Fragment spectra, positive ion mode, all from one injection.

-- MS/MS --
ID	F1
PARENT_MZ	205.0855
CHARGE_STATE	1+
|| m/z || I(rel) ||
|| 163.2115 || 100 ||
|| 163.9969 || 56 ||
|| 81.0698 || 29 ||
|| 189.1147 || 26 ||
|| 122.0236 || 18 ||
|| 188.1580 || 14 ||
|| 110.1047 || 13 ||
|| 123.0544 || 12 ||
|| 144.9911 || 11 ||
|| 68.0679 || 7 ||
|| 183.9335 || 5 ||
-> Tentative composition C12H13O3+. This scan alone may not settle the call. Much of the strong signal is not assigned to this ion. RT = 43.6 min

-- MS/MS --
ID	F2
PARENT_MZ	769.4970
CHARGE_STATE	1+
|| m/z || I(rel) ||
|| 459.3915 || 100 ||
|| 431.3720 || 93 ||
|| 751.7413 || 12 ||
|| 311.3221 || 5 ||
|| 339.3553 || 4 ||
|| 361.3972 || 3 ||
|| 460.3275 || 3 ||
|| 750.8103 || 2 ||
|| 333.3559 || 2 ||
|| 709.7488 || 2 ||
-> Tentative composition C40H75NaO10P+. Another ion of the same compound would help confirm this. RT = 43.7 min

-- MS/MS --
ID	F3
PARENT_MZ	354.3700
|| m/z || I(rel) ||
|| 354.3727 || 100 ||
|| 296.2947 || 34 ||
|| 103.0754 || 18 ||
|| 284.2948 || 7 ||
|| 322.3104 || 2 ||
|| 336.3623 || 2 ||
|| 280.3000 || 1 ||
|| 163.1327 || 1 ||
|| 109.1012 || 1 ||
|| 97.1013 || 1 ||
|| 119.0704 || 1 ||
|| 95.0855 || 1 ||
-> Tentative composition C23H48NO+. RT = 43.7 min.
Fragment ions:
  284.2948 C18H38NO+ (C5H10 lost)
  296.2947 C19H38NO+ (C4H10 lost)
  336.3623 C23H46N+ (H2O lost)
  354.3727 C23H48NO+ (precursor)

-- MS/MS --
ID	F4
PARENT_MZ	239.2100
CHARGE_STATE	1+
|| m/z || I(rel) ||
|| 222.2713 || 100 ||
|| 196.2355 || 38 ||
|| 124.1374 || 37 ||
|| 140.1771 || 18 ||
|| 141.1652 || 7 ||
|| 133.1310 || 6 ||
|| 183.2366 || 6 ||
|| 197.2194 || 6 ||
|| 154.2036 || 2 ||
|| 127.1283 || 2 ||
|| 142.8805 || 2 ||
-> The ion is C14H27N2O+. This scan alone may not settle the call. Much of the strong signal is not assigned to this ion. RT = 43.7 min

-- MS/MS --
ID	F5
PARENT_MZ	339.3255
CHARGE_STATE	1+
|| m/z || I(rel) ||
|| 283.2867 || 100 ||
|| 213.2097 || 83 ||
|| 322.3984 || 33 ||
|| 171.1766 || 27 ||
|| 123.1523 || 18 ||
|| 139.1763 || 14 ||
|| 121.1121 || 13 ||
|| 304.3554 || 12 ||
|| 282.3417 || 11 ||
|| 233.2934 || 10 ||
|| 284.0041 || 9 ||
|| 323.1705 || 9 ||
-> The ion is C22H43O2+. This scan alone may not settle the call. Much of the strong signal is not assigned to this ion. RT = 43.8 min

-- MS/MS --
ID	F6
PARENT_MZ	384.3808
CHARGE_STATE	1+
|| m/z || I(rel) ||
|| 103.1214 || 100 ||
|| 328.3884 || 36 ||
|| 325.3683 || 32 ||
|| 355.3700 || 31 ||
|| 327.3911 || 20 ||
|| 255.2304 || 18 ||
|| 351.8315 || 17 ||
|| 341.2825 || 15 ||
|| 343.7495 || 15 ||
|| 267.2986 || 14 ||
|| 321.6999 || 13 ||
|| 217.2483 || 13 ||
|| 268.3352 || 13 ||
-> Tentative composition C24H50NO2+. This scan alone may not settle the call. Much of the strong signal is not assigned to this ion. RT = 43.8 min

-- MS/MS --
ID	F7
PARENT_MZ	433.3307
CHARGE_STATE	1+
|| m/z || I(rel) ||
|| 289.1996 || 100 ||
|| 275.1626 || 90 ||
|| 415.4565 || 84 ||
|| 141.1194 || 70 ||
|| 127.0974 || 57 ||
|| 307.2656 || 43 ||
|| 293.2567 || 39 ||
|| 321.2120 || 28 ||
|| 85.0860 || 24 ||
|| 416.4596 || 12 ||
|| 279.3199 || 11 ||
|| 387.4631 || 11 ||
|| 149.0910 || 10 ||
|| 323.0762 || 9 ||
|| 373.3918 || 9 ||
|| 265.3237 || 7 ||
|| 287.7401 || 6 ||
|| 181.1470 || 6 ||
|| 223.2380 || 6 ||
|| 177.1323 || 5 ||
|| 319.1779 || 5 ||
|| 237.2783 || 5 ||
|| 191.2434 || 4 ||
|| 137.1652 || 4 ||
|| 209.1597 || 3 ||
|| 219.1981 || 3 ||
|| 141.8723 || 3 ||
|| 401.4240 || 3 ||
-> Tentative composition C27H45O4+. This scan alone may not settle the call. Much of the strong signal is not assigned to this ion. RT = 43.9 min

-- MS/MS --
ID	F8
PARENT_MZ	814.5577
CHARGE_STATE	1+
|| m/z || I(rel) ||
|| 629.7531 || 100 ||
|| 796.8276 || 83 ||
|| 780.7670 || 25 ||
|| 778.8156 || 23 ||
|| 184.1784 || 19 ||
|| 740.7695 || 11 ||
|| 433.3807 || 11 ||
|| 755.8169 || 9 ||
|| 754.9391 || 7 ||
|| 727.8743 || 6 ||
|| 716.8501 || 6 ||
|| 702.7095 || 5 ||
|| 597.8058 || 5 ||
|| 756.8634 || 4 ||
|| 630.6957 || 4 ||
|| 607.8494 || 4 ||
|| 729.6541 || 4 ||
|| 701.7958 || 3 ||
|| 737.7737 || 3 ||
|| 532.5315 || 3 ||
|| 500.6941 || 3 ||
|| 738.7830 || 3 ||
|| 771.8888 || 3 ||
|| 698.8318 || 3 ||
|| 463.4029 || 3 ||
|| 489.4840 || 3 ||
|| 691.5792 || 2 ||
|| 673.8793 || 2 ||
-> Tentative composition C44H81NO10P+. Much of the strong signal is not assigned to this ion. RT = 43.9 min

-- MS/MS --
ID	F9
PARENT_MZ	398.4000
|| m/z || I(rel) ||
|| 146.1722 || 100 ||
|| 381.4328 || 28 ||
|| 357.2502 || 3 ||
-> Tentative composition C25H52NO2+. This scan alone may not settle the call. Much of the strong signal is not assigned to this ion. RT = 44.0 min

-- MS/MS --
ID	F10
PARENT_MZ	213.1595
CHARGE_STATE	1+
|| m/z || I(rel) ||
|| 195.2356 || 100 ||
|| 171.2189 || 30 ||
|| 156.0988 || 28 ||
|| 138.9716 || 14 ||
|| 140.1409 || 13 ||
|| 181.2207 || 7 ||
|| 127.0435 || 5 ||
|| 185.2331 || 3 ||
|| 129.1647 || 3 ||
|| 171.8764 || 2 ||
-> The ion is C11H21N2O2+. This scan alone may not settle the call. Much of the strong signal is not assigned to this ion. RT = 44.1 min

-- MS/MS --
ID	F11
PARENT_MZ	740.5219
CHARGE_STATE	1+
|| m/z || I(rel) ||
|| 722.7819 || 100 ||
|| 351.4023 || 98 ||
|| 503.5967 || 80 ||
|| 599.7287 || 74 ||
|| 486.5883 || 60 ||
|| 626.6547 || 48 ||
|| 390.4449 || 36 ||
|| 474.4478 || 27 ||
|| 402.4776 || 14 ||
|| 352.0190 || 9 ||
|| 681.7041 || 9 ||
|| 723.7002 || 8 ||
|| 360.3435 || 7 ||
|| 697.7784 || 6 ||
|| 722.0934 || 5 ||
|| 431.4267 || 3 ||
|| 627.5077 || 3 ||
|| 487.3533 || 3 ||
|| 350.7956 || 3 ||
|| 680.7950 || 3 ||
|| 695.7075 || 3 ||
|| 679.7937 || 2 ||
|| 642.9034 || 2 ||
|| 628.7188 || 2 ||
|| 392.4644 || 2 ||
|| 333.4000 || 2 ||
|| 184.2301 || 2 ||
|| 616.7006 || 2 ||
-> Tentative composition C41H75NO8P+. Much of the strong signal is not assigned to this ion. RT = 44.1 min

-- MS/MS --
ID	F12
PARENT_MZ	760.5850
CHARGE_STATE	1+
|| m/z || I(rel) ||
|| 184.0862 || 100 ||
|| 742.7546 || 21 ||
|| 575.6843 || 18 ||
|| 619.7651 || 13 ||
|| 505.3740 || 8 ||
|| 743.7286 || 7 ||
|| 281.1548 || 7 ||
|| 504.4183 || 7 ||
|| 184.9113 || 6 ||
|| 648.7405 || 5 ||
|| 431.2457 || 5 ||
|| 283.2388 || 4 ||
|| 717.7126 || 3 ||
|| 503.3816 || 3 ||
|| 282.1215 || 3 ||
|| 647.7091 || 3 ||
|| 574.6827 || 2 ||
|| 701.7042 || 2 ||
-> Tentative composition C42H83NO8P+. Likely class: Glycerophospholipids. RT = 44.1 min.
Fragment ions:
  281.1548 C19H21O2+
  504.4183 C28H59NO4P+

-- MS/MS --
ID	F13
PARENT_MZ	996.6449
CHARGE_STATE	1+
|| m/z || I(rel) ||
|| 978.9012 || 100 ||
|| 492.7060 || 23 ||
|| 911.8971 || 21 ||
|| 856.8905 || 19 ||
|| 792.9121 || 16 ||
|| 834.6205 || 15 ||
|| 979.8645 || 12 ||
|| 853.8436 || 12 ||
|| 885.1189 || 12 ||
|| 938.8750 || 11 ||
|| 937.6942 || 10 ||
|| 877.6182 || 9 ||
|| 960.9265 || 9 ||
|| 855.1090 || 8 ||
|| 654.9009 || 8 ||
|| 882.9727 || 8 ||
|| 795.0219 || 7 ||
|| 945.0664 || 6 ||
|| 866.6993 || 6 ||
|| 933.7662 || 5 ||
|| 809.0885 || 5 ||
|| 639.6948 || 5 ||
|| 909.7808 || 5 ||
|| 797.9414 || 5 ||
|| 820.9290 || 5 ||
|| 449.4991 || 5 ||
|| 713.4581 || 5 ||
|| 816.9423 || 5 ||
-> Tentative composition C50H94NO18+. Another ion of the same compound would help confirm this. Much of the strong signal is not assigned to this ion. RT = 44.2 min

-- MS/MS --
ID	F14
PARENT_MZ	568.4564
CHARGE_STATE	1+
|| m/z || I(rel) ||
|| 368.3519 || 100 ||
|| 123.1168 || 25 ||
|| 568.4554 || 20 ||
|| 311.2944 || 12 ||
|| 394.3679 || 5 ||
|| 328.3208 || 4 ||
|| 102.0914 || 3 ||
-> Likely formula C33H61NO6 ([M+H]+, ion C33H62NO6+). RT = 44.2 min.
Chance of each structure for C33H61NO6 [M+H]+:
  0.21 CCCCCCCCCCCCCCCCCC(=O)OCCN1C(C)(C)CC(OC(=O)CCC(=O)O)CC1(C)C (in silico)
  0.79 other
Fragment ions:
  123.1168 C9H15+
  311.2944 C20H39O2+
  368.3519 C23H46NO2+
  394.3679 C25H48NO2+ (C8H14O4 lost)
  568.4554 C33H62NO6+ (precursor)

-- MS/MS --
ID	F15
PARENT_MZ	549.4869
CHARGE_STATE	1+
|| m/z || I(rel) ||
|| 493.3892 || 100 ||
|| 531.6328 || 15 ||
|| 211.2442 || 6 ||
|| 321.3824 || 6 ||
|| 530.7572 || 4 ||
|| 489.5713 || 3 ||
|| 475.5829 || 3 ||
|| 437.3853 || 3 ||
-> Tentative composition C35H65O4+. This scan alone may not settle the call. Much of the strong signal is not assigned to this ion. RT = 44.3 min

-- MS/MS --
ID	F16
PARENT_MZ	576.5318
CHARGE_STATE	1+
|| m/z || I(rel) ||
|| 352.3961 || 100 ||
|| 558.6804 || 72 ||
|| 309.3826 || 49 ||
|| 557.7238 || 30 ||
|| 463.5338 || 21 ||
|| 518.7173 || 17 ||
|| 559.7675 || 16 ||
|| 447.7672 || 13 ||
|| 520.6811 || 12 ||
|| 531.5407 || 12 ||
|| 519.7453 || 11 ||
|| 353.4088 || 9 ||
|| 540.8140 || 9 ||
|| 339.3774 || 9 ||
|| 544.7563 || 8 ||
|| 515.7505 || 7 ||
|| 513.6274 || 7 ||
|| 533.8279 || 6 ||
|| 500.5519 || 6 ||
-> Reads as inorganic or metal-containing ion. RT = 44.3 min

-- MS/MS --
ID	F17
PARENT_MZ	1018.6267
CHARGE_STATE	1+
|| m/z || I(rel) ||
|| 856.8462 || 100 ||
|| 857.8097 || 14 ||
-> Tentative composition C50H93NNaO18+. This scan alone may not settle the call. RT = 44.3 min

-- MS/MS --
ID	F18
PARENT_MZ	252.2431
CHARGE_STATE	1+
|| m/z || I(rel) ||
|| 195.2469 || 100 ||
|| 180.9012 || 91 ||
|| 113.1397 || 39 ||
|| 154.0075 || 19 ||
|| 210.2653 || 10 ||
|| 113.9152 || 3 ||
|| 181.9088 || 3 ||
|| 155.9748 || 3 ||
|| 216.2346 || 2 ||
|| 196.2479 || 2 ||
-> The ion is C15H30N3+. This scan alone may not settle the call. Much of the strong signal is not assigned to this ion. RT = 44.3 min

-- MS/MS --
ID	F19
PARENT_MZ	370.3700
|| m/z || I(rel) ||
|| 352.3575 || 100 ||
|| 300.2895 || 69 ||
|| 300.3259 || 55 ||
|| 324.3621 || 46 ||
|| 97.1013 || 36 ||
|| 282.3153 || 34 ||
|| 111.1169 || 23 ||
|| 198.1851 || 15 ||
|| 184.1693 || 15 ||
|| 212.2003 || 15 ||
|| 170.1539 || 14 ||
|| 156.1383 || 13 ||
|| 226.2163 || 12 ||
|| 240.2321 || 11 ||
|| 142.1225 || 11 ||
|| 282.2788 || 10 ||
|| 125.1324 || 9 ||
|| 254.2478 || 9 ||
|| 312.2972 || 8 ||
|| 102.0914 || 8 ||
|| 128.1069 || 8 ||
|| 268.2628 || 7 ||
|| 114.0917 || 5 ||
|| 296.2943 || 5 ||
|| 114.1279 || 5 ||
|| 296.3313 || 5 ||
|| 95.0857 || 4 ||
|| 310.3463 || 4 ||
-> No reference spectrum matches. Formula: undetermined. Low-mass fragments fit 125.1324 C9H17+, 114.1279 C7H16N+, 114.0917 C6H12NO+, 111.1169 C8H15+, 97.1013 C7H13+. RT = 44.5 min

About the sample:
Organism or sample type: Homo sapiens
Instrument: LTQ Orbitrap Velos
Time: 24 h
Material: primary human airway epithelial cells
Treatment: icMERS-CoV infection
Method: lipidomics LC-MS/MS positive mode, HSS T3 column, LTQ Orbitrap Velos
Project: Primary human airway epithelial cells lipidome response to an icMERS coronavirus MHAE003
